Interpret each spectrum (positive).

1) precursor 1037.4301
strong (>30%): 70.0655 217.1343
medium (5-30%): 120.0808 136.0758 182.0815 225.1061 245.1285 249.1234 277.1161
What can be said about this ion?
Best ion formula, uncertain: C52H61N8O15+. Retention time: 220 s.

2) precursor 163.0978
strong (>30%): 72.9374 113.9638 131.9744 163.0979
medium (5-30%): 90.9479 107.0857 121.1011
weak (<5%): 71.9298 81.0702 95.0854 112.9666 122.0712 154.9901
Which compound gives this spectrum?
Best ion formula, uncertain: C8H11N4+. This spectrum alone may not be enough to confirm it. Some main peaks are unassigned, so the spectrum may be mixed. Retention time: 497 s.

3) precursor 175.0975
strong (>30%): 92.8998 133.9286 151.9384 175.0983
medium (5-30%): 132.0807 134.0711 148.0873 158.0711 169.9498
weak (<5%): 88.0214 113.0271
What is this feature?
Precursor loses NH3 to 158.0711. Best ion formula, uncertain: C9H11N4+. This spectrum alone may not be enough to confirm it. Some main peaks are unassigned, so the spectrum may be mixed. Retention time: 444 s.

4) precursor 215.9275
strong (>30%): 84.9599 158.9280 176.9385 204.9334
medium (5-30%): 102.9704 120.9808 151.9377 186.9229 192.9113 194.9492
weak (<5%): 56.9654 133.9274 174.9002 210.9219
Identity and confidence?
Reads as inorganic or metal-containing ion. Retention time: 721 s.

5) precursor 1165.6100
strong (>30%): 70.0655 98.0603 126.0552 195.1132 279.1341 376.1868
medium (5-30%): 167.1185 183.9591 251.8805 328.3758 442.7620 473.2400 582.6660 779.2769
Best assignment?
Likely formula C26H42N6O9 ([2M+H]+, ion C52H85N12O18+). This ion alone may not settle the call. Retention time: 199 s.

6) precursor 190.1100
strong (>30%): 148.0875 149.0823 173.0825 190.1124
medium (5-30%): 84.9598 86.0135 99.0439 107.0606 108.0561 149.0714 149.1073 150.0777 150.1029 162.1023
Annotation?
Precursor loses NH3 to 173.0825. By mass alone: 162.1023 C9H12N3+, 149.1073 C9H13N2+, 107.0606 C6H7N2+. No formula scored well. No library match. Retention time: 717 s.

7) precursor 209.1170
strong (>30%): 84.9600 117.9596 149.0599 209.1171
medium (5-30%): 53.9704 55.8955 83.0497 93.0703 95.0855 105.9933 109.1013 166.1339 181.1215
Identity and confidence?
Precursor loses CO to 181.1215. Best ion formula, uncertain: C12H17O3+. Retention time: 310 s.

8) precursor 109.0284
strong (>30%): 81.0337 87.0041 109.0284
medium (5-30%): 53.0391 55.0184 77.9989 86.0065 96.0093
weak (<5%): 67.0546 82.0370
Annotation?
Precursor loses CO to 81.0337. Composition C6H5O2+; not identified further. Retention time: 313 s.
Possible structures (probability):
  5-Hydroxymethyl-2-furancarboxaldehyde, O=Cc1ccc(CO)o1 as [M+H-H2O]+: 0.30
  1,4-benzoquinone, O=C1C=CC(=O)C=C1 as [M+H]+: 0.10
  1,2-Benzoquinone, O=C1C=CC=CC1=O as [M+H]+: 0.06
  something else: 0.54

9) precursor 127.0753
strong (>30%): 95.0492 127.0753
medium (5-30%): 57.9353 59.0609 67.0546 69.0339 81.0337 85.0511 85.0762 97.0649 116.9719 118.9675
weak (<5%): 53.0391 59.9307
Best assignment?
Precursor loses CH2O to 97.0649, CH4O to 95.0492, C2H6O to 81.0337, C2H4O2 to 67.0546. Likely formula C7H10O2 ([M+H]+, ion C7H11O2+). Retention time: 712 s.

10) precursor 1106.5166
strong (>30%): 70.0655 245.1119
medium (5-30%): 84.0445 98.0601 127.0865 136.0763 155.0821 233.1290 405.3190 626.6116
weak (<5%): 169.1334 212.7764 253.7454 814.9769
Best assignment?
By mass alone: 136.0763 C8H10NO+, 84.0445 C4H6NO+, 70.0655 C4H8N+. No formula scored well. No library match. Retention time: 173 s.

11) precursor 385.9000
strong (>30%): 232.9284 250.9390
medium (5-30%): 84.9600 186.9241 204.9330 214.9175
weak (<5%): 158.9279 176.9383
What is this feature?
Reads as inorganic or metal-containing ion. Retention time: 720 s.

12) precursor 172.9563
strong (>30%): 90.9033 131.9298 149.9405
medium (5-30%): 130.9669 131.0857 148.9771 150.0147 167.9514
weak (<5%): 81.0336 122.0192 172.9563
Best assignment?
Reads as inorganic or metal-containing ion. Retention time: 418 s.

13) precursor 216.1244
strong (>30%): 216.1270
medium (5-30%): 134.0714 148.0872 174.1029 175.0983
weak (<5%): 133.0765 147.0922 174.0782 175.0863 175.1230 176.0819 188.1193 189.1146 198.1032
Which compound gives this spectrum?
Precursor loses C3H6 to 174.0782. By mass alone: 147.0922 C9H11N2+, 134.0714 C7H8N3+, 133.0765 C8H9N2+. Candidate ion formulas, none certain: C11H14N5+ (86% of fragment height). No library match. Retention time: 704 s.

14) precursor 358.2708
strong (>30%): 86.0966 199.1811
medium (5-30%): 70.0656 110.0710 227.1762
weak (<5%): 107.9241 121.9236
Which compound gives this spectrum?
Likely formula C18H35N3O4 ([M+H]+, ion C18H36N3O4+). Retention time: 184 s.
Possible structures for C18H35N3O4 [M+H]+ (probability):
  Leu-leu-leu, CC(C)CC(N)C(=O)NC(CC(C)C)C(=O)NC(CC(C)C)C(=O)O: 0.15
  Ile-Ile-Ile, CCC(C)C(N)C(=O)NC(C(=O)NC(C(=O)O)C(C)CC)C(C)CC: 0.04
  something else: 0.81

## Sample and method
Organism: Homo sapiens
Instrument: Q Exactive
Study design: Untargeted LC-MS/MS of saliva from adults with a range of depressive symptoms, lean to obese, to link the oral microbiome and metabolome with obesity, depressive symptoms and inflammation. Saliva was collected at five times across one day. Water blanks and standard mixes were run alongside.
Material: saliva
Extract: 80% methanol
Time: 19:00 h
Study: SEED - Saliva Dataset
